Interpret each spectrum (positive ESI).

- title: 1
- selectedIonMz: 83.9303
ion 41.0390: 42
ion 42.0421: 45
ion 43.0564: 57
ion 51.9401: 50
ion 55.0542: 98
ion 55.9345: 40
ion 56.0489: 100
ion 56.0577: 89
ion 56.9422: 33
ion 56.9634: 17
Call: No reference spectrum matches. No formula scored well. Losses from the precursor: CO to 55.9345.

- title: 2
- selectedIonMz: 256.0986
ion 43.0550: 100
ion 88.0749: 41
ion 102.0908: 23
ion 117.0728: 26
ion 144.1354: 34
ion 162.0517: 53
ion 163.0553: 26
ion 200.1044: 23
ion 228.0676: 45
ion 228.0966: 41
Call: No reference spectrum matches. No formula scored well. Losses from the precursor: C2H4 to 228.0676. Small ions: 88.0749 C4H10NO+, 43.0550 C3H7+.

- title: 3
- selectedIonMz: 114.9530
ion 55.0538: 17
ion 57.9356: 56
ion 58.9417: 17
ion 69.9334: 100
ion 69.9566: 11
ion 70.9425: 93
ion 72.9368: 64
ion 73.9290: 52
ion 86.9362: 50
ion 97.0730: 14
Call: Reads as inorganic or metal-containing ion. Estimated probability 0.80.

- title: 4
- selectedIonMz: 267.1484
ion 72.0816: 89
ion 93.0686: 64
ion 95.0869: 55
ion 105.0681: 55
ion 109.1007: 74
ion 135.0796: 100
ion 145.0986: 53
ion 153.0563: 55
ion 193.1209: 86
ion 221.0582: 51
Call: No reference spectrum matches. No formula scored well. Small ions: 109.1007 C8H13+, 72.0816 C4H10N+.

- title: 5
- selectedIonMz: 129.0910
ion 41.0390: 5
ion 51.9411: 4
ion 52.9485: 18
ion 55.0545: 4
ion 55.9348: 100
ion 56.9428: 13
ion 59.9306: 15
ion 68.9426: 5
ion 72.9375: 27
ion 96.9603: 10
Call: Ion C7H13O2+, likely [M+H]+ of C7H12O2; structure open. Much of the strong signal is not assigned to this ion.

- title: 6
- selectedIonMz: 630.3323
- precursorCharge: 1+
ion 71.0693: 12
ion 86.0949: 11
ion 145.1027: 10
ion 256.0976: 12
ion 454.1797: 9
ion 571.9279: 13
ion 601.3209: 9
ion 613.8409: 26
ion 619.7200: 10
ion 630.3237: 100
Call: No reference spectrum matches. No formula scored well.

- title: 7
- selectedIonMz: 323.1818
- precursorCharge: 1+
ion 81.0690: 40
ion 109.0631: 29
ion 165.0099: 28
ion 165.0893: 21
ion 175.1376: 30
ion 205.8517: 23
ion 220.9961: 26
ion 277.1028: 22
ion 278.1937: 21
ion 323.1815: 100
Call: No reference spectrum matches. No formula scored well.

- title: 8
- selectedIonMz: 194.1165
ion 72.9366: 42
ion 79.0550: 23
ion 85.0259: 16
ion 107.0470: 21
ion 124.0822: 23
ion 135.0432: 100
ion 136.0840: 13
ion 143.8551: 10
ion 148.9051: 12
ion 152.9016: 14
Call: Tentative composition C11H16NO2+. Much of the strong signal is not assigned to this ion.

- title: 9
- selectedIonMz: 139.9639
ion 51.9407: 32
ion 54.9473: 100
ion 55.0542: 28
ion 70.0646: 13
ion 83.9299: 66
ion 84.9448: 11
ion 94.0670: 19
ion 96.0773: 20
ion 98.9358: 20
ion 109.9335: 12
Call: Reads as inorganic or metal-containing ion. Estimated probability 0.80.

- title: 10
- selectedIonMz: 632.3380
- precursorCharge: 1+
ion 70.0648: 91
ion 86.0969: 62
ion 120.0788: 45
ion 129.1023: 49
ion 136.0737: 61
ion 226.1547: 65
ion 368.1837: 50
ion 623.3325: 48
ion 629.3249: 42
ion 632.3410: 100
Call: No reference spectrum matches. No formula scored well. Small ions: 86.0969 C5H12N+, 70.0648 C4H8N+. Commonly read as 86.0969 (leucine or isoleucine immonium), 70.0648 (proline immonium), though other structures fit.

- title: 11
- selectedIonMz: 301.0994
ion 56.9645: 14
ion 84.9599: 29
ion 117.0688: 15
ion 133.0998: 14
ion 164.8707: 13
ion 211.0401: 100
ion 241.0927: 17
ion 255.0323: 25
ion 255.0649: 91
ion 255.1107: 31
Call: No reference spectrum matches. No formula scored well.

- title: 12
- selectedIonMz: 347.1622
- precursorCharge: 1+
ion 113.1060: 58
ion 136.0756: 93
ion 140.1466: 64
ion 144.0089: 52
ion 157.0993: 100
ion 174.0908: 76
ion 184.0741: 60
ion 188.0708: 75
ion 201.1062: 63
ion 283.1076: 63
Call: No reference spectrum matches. No formula scored well. Small ions: 113.1060 C6H13N2+.

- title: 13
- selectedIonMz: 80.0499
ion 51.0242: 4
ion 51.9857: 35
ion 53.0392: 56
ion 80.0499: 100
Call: Tentative composition C5H6N+. Estimated probability 0.68.
Fragment ions: 80.0499 C5H6N+ (precursor) | 53.0392 C4H5+

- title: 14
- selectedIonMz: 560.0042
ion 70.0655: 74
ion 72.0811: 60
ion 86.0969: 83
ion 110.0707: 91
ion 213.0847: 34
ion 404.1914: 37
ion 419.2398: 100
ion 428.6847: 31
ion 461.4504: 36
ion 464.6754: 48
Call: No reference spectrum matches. No formula scored well. Small ions: 86.0969 C5H12N+, 72.0811 C4H10N+, 70.0655 C4H8N+. Commonly read as 86.0969 (leucine or isoleucine immonium), 70.0655 (proline immonium), though other structures fit.

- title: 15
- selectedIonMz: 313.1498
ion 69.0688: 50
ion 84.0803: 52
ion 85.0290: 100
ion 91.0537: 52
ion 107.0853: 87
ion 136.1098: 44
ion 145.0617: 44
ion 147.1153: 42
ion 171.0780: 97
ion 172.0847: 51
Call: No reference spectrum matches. No formula scored well. Small ions: 107.0853 C8H11+, 91.0537 C7H7+, 85.0290 C4H5O2+, 84.0803 C5H10N+, 69.0688 C5H9+. Commonly read as 91.0537 (benzyl or tropylium), 84.0803 (lysine or pipecolate immonium), though other structures fit.

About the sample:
Organism or sample type: Homo sapiens
Instrument: 6545 Q-TOF LC/MS
Study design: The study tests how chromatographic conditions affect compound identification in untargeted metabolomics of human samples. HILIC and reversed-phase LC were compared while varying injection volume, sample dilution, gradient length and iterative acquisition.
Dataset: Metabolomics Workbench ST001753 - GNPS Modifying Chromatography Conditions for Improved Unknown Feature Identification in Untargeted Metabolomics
Keywords: GNPS
Repository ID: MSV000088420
